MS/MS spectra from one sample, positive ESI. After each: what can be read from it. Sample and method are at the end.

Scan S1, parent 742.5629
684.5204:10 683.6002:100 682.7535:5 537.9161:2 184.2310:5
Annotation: Tentative composition C43H77NNaO7+. Another ion of the same compound would help confirm this. Much of the strong signal is not assigned to this ion. RT 3451 s.

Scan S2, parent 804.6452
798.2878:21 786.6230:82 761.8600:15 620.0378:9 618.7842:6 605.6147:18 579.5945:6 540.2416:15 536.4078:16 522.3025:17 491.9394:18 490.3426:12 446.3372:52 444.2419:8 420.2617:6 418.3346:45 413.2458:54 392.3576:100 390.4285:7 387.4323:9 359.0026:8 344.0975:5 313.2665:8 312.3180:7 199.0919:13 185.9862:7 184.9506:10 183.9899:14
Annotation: Tentatively the lipid PC 37:0 (C45H90NO8P, [M+H]+). A better scan would help confirm this. RT 3585 s.
Annotated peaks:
- 446.3372: C24H49NO4P+
- 536.4078: C28H59NO6P+

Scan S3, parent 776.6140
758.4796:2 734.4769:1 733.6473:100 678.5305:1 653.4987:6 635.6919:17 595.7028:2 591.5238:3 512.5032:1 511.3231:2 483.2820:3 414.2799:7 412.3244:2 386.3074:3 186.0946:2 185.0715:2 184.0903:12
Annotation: Tentative composition C43H87NO8P+. A better scan would help confirm this. RT 3581 s.

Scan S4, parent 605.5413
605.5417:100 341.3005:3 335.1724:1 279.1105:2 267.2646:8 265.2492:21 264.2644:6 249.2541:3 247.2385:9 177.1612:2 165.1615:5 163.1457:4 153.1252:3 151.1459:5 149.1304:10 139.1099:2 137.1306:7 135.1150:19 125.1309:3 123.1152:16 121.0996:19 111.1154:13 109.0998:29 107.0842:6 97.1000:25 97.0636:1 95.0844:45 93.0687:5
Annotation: Tentative composition C39H71O4+. What was isolated is the M+2 isotope of that ion. RT 3604 s.

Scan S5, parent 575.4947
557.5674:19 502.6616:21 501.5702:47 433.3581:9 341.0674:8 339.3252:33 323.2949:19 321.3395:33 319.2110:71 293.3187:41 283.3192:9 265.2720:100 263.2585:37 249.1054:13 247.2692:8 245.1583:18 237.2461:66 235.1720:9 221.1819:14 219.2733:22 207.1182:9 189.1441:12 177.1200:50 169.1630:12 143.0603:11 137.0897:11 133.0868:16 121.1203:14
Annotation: Fragments with one fitting formula: 143.0603 C9H7N2+, 133.0868 C6H13O3+. Possible markers: 133.0868 (polyethylene glycol unit). Formula: undetermined. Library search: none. RT 3226 s.

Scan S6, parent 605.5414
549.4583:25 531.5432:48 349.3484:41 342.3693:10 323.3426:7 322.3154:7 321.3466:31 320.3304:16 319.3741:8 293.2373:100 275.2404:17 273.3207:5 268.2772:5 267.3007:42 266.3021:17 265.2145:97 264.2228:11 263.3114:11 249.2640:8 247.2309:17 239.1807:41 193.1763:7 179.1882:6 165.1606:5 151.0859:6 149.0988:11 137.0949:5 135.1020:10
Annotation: Tentative composition C39H71O4+. What was isolated is the M+2 isotope of that ion. RT 3155 s.

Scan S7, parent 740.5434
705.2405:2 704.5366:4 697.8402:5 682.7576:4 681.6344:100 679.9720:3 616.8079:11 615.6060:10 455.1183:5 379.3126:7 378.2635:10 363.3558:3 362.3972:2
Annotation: Tentative composition C38H79NO10P+. Much of the strong signal is not assigned to this ion. RT 3439 s.

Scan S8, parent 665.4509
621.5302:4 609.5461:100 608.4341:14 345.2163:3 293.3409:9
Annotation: Tentative composition C42H64O4P+. What was isolated is the M+2 isotope of that ion. RT 3543 s.

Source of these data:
Organism or sample type: Homo sapiens
Instrument: LTQ Orbitrap Velos
Method: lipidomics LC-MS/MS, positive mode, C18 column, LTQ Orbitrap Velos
Time: 24 h
Strain: Calu-3
Material: cultured lung cells, lipid extract
Extract: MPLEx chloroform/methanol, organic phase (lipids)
Treatment: pandemic H1N1 influenza virus (Cal04)
Title: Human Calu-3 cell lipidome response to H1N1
